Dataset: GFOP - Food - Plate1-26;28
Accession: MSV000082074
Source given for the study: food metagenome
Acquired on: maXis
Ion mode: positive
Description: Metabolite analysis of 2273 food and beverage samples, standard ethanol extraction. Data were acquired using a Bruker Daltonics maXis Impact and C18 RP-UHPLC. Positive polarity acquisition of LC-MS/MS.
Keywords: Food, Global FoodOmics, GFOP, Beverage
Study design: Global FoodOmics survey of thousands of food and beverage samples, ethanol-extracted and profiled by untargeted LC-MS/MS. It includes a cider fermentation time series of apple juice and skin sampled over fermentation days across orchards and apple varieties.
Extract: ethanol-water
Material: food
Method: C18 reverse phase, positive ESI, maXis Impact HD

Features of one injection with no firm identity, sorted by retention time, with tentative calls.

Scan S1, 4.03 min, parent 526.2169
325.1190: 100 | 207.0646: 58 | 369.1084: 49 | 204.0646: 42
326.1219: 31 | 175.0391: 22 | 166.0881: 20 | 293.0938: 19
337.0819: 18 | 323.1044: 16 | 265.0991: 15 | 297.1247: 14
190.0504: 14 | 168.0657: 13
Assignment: By mass alone: 168.0657 C8H10NO3+.

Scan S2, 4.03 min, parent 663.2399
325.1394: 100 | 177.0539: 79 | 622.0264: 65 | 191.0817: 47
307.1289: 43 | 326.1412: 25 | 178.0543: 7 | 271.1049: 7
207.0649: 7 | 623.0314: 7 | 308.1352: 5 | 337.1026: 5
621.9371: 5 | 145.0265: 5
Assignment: Likely formula C31H38N2O14 ([M+H]+, ion C31H39N2O14+).
Fragment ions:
325.1394 = C15H21N2O6+
307.1289 = C15H19N2O5+
207.0649 = C11H11O4+
191.0817 = C10H11N2O2+
177.0539 = C10H9O3+

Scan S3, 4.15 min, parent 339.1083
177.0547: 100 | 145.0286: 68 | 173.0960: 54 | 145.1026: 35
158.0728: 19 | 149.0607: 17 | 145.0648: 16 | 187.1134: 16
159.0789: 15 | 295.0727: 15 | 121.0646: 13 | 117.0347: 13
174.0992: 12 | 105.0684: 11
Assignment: Likely formula C16H18O8 ([M+H]+, ion C16H19O8+). Likely class: Cinnamic acids and derivatives.
Fragment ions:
177.0547 = C10H9O3+
173.0960 = C12H13O+
158.0728 = C11H10O+•
149.0607 = C9H9O2+
145.0648 = C10H9O+
145.0286 = C9H5O2+
121.0646 = C8H9O+

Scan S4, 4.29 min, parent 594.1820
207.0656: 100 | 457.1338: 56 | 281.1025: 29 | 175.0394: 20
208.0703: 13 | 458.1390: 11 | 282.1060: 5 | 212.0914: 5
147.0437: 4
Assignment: Best ion formula, uncertain: C27H32NO14+.
Fragment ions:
457.1338 = C20H25O12+
281.1025 = C14H17O6+
212.0914 = C10H14NO4+
207.0656 = C11H11O4+
175.0394 = C10H7O3+
147.0437 = C9H7O2+

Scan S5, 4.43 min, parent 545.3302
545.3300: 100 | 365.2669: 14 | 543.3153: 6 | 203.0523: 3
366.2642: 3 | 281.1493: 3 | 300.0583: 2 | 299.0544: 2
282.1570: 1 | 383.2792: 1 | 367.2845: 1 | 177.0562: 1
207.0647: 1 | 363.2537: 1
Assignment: Precursor loses C6H12O6 to 365.2669.

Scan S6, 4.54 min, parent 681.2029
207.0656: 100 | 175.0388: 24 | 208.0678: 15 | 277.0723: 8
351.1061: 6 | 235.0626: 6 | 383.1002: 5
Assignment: Best ion formula, uncertain: C31H37O17+.
Fragment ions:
351.1061 = C17H19O8+
207.0656 = C11H11O4+
175.0388 = C10H7O3+

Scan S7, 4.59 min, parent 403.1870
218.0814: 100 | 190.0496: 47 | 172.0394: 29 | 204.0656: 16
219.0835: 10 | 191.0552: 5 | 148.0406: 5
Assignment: Likely formula C21H26N2O6 ([M+H]+, ion C21H27N2O6+).
Fragment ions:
218.0814 = C12H12NO3+
204.0656 = C11H10NO3+
190.0496 = C10H8NO3+
172.0394 = C10H6NO2+

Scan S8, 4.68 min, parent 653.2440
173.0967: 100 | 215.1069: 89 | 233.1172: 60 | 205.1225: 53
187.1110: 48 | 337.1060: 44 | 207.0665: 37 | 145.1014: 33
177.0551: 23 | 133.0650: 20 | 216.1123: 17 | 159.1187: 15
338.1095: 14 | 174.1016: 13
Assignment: Best ion formula, uncertain: C31H41O15+.
Fragment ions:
337.1060 = C20H17O5+
233.1172 = C14H17O3+
215.1069 = C14H15O2+
205.1225 = C13H17O2+
187.1110 = C13H15O+
177.0551 = C10H9O3+
173.0967 = C12H13O+
145.1014 = C11H13+
133.0650 = C9H9O+

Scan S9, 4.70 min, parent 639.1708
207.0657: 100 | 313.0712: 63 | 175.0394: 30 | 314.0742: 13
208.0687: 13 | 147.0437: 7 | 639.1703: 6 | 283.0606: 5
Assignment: [M+H]+ of C32H30O14; a weak lead is COc1cc(C=CC(=O)OC2C(c3c(O)cc4oc(-c5ccc(O)cc5)cc(=O)c4c3O)OC(CO)C(O)C2O)cc(OC)c1O or something close to it. Likely class: Flavonoids.
Chance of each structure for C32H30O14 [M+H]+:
COc1cc(C=CC(=O)OC2C(c3c(O)cc4oc(-c5ccc(O)cc5)cc(=O)c4c3O)OC(CO)C(O)C2O)cc(OC)c1O: 0.35
COc1cc(C=CC(=O)Oc2cc3oc(-c4ccc(O)cc4)cc(=O)c3c(O)c2C2OC(CO)C(O)C(O)C2O)cc(OC)c1O: 0.04
COc1cc(C=CC(=O)OCC2OC(c3c(O)cc4oc(-c5ccc(O)cc5)cc(=O)c4c3O)C(O)C(O)C2O)cc(OC)c1O (in silico): 0.03
not listed: 0.58
Fragment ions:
639.1703 = C32H31O14+ (precursor)
313.0712 = C17H13O6+
283.0606 = C16H11O5+
207.0657 = C11H11O4+
175.0394 = C10H7O3+
147.0437 = C9H7O2+

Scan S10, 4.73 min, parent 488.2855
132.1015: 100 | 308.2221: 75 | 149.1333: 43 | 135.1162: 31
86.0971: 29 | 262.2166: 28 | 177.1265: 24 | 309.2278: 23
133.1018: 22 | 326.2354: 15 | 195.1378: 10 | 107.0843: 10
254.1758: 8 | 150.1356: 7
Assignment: Likely formula C24H41NO9 ([M+H]+, ion C24H42NO9+). Likely class: Carboxylic acids and derivatives.
Fragment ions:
308.2221 = C18H30NO3+
262.2166 = C17H28NO+
254.1758 = C14H24NO3+
195.1378 = C12H19O2+
177.1265 = C12H17O+
149.1333 = C11H17+
135.1162 = C10H15+
133.1018 = C10H13+
132.1015 = C6H14NO2+
86.0971 = C5H12N+

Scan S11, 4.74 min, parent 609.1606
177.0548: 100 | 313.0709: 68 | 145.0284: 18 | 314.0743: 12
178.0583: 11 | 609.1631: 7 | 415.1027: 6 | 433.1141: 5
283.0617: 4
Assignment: [M+H]+ of C31H28O13; a weak lead is Vitexin 2''-O-(E)-ferulate, COc1cc(C=CC(=O)OC2C(c3c(O)cc4oc(-c5ccc(O)cc5)cc(=O)c4c3O)OC(CO)C(O)C2O)ccc1O or something close to it. Likely class: Flavonoids.
Chance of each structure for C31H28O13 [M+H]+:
COc1cc(C=CC(=O)OC2C(c3c(O)cc(O)c4c(=O)cc(-c5ccc(O)cc5)oc34)OC(CO)C(O)C2O)ccc1O: 0.26
Vitexin 2''-O-(E)-ferulate, COc1cc(C=CC(=O)OC2C(c3c(O)cc4oc(-c5ccc(O)cc5)cc(=O)c4c3O)OC(CO)C(O)C2O)ccc1O: 0.07
not listed: 0.67
Fragment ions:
609.1631 = C31H29O13+ (precursor)
433.1141 = C21H21O10+
415.1027 = C21H19O9+
313.0709 = C17H13O6+
177.0548 = C10H9O3+
145.0284 = C9H5O2+

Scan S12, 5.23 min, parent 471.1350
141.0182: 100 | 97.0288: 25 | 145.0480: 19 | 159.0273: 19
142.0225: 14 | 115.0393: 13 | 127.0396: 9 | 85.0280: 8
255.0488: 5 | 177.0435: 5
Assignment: Best ion formula, uncertain: C17H27O15+.
Fragment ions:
141.0182 = C6H5O4+
127.0396 = C6H7O3+
115.0393 = C5H7O3+
97.0288 = C5H5O2+
85.0280 = C4H5O2+

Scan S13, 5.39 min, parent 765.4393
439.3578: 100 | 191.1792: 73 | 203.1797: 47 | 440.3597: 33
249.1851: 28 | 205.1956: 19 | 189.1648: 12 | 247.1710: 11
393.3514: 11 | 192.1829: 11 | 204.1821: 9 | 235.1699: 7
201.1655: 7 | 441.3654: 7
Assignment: [M+H]+ of C41H64O13; a weak lead is CC1(C)CCC2(C(=O)O)CCC3(C)C(=CCC4C5(C)CCC(OC6OC(C(=O)O)C(O)C(O)C6OC6OCC(O)C(O)C6O)C(C)(C)C5CCC43C)C2C1 or something close to it. Likely class: Prenol lipids.
Chance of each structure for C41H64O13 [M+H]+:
Momordin Ic, CC1(C)CCC2(C(=O)O)CCC3(C)C(=CCC4C5(C)CCC(OC6OC(C(=O)O)C(O)C(OC7OCC(O)C(O)C7O)C6O)C(C)(C)C5CCC43C)C2C1: 0.26
Narcissiflorine, CC1(C)CCC2(C(=O)O)CCC3(C)C(=CCC4C5(C)CCC(OC6OC(C(=O)O)C(OC7OC(CO)C(O)C7O)C(O)C6O)C(C)(C)C5CCC43C)C2C1: 0.22
CC1(C)CCC2(C(=O)O)CCC3(C)C(=CCC4C5(C)CCC(OC6OC(C(=O)O)C(O)C(O)C6OC6OCC(O)C(O)C6O)C(C)(C)C5CCC43C)C2C1: 0.05
not listed: 0.47
Fragment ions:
439.3578 = C30H47O2+
393.3514 = C29H45+
249.1851 = C16H25O2+
235.1699 = C15H23O2+
205.1956 = C15H25+
203.1797 = C15H23+
191.1792 = C14H23+

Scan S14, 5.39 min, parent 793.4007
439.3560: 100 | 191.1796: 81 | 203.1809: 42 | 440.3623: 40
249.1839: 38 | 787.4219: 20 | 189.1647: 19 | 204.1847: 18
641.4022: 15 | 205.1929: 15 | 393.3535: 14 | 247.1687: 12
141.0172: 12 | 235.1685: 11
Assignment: Best ion formula, uncertain: C41H61O15+.
Chance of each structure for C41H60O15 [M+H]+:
Betavulgaroside II, CC1(C)CCC2(C(=O)O)CCC3(C)C(=CCC4C5(C)CCC(OC6OC(C(=O)O)C7OC(O)(C(=O)O)C(OCC(=O)O)OC7C6O)C(C)(C)C5CCC43C)C2C1: 0.41
not listed: 0.59
Fragment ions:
641.4022 = C38H57O8+
439.3560 = C30H47O2+
249.1839 = C16H25O2+
247.1687 = C16H23O2+
235.1685 = C15H23O2+
191.1796 = C14H23+
189.1647 = C14H21+

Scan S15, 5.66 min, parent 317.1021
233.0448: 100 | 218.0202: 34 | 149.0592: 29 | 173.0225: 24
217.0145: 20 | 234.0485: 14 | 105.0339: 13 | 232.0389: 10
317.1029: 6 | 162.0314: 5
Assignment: [M+H]+ of C17H16O6; a weak lead is Byakangelicol, COc1c2ccoc2c(OCC2OC2(C)C)c2oc(=O)ccc12 or something close to it. Likely class: Coumarins and derivatives.
Chance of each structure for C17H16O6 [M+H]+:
Byakangelicol, COc1c2ccoc2c(OCC2OC2(C)C)c2oc(=O)ccc12: 0.14
Isobyakangelicol, COc1c2ccoc2c(OCC(=O)C(C)C)c2oc(=O)ccc12: 0.10
Apaensin, C=C(C)C(O)COc1c2ccoc2c(OC)c2oc(=O)ccc12: 0.05
not listed: 0.71
Fragment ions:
317.1029 = C17H17O6+ (precursor)
233.0448 = C12H9O5+ (loss of C5H8O)
218.0202 = C11H6O5+•
149.0592 = C9H9O2+
105.0339 = C7H5O+

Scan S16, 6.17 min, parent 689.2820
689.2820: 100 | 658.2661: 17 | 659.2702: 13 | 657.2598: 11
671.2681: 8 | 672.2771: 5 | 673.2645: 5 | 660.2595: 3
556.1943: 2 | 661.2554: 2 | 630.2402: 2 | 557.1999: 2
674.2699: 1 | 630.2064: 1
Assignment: Ranked ion formulas (unconfirmed): C39H42N2NaO8+ (62% of fragment height). Precursor loses CH2O to 659.2702.

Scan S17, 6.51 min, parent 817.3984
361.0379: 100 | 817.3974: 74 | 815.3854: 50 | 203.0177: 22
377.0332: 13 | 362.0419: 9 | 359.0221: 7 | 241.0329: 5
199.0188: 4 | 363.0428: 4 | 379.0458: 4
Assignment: [M+Na]+ of C41H62O15; probably Betavulgaroside IV, CC1(C)CCC2(C(=O)O)CCC3(C)C(=CCC4C5(C)CCC(OC6OC(C(=O)O)C(O)C(OC(OCC(=O)O)C(O)C(=O)O)C6O)C(C)(C)C5CCC43C)C2C1 or a near isomer. Likely class: Prenol lipids.
Chance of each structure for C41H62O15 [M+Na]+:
Betavulgaroside IV, CC1(C)CCC2(C(=O)O)CCC3(C)C(=CCC4C5(C)CCC(OC6OC(C(=O)O)C(O)C(OC(OCC(=O)O)C(O)C(=O)O)C6O)C(C)(C)C5CCC43C)C2C1: 0.72
not listed: 0.28
Fragment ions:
817.3974 = C41H62NaO15+ (precursor)
379.0458 = C20H11O8+
377.0332 = C11H14NaO13+
361.0379 = C11H14NaO12+
359.0221 = C11H12NaO12+
241.0329 = C8H10NaO7+
203.0177 = C7H7O7+

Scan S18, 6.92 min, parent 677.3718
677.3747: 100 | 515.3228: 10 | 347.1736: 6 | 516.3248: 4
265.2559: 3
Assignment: Best ion formula, uncertain: C31H58NaO14+.
Fragment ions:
677.3747 = C31H58NaO14+ (precursor)
515.3228 = C27H47O9+

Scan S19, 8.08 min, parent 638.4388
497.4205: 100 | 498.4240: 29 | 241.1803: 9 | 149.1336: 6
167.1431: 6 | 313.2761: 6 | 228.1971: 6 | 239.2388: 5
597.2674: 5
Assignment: Precursor loses C2H8NO4P to 497.4205. By mass alone: 167.1431 C11H19O+.

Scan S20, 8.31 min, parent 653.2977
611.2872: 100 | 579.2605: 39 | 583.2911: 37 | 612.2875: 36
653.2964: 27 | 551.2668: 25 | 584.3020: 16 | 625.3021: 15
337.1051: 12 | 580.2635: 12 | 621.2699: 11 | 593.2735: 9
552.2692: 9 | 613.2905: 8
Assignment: Precursor loses CO to 625.3021, CH4O to 621.2699, C2H2O to 611.2872.

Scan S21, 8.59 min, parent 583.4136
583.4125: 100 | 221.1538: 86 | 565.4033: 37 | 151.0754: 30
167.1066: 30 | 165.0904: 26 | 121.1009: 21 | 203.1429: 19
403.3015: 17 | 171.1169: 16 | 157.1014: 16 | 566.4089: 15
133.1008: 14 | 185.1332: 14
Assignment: Likely formula C40H54O3 ([M+H]+, ion C40H55O3+). Likely class: Prenol lipids.
Fragment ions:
583.4125 = C40H55O3+ (precursor)
565.4033 = C40H53O2+ (loss of H2O)
221.1538 = C14H21O2+
203.1429 = C14H19O+
185.1332 = C14H17+
171.1169 = C13H15+
167.1066 = C10H15O2+
165.0904 = C10H13O2+
157.1014 = C12H13+
151.0754 = C9H11O2+
133.1008 = C10H13+
121.1009 = C9H13+

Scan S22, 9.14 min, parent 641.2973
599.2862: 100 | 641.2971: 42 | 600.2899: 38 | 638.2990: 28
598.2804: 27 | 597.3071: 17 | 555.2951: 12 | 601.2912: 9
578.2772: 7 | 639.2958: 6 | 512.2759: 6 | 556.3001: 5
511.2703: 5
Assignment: Precursor loses C2H2O to 599.2862, CO2 to 597.3071, C3H2O3 to 555.2951.

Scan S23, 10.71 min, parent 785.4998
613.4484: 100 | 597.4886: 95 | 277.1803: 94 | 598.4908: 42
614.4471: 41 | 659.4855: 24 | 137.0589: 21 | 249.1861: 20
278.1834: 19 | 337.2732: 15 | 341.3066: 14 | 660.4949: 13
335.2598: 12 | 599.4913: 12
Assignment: No annotation.

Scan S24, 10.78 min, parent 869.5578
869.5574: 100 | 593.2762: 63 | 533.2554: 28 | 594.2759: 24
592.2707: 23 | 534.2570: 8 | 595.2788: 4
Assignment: Best ion formula, uncertain: C47H82O12P+. Another ion of the same compound would help confirm this.
